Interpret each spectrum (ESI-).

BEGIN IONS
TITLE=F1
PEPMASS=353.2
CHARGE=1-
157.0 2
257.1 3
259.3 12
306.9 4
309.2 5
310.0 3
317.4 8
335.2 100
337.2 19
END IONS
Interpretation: Ion formula probably C23H29O3-. The call may need more than this one scan. tR 76.2 min. Energy setting: 35.

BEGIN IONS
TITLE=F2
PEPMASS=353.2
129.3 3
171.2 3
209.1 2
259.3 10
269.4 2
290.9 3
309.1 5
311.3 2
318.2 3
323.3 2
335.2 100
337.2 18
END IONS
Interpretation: Ion formula probably C23H29O3-. The call may need more than this one scan. tR 68.7 min. Energy setting: 35.

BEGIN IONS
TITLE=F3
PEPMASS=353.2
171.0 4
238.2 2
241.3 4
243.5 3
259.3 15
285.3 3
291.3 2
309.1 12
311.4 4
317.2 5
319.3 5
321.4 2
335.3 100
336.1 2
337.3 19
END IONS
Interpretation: Ion formula probably C23H29O3-. The call may need more than this one scan. tR 73.8 min. Energy setting: 35.

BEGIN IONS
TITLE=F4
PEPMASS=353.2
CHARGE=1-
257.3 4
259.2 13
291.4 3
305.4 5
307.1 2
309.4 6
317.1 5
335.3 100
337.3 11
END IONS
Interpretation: Ion formula probably C23H29O3-. The call may need more than this one scan. tR 68.1 min. Energy setting: 35.

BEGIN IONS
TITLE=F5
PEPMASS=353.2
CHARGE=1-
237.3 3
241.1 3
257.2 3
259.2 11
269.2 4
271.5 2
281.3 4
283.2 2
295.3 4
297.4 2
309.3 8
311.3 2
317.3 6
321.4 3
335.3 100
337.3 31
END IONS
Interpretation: Ion formula probably C23H29O3-. The call may need more than this one scan. tR 71.0 min. Energy setting: 35.

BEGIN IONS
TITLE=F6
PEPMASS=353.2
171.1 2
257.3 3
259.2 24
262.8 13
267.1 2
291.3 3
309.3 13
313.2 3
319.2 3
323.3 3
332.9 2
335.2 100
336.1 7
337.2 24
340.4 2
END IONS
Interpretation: Ion formula probably C23H29O3-. The call may need more than this one scan. tR 78.2 min. Energy setting: 35.

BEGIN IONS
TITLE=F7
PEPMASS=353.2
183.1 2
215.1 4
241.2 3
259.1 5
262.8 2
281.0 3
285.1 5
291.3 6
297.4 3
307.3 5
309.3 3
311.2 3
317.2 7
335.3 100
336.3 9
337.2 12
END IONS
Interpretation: Ion formula probably C23H29O3-. The call may need more than this one scan. tR 65.1 min. Energy setting: 35.

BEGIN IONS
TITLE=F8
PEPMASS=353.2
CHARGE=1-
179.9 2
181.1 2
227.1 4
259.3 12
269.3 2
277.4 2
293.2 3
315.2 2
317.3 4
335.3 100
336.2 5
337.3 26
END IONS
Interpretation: Ion formula probably C23H29O3-. The call may need more than this one scan. tR 76.8 min. Energy setting: 35.

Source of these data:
Instrument: LTQ-FT (Thermo Fisher Scientific)
Sample metadata: a blank or control run
Data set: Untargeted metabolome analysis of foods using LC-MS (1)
